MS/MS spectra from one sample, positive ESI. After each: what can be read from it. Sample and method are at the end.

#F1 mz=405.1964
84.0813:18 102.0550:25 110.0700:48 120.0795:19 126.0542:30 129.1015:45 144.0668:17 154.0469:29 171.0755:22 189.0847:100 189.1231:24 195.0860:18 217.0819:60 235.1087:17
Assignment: Tentative composition C16H29N4O8+. The call may need more than this one scan. Confidence 0.61. RT 0.4 min.

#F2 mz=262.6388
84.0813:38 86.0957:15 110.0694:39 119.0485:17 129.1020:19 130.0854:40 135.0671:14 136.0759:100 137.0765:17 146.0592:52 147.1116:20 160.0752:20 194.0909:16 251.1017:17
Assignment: Formula: undetermined. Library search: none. RT 0.4 min.

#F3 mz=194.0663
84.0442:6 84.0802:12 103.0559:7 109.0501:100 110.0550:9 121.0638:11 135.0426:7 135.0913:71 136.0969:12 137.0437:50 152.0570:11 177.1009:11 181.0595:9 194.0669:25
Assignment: Ion formula C7H8N5O2+; adduct and structure open. A better scan would help confirm this. Some main peaks are unassigned, so the spectrum may be mixed. RT 0.4 min.

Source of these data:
Source given for the study: food metagenome
MS platform: maXis
Material: food and beverage
Extract: ethanol
Method: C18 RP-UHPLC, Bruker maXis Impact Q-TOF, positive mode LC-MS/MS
Project: Global Foodomics dataset 3500
Tags: food
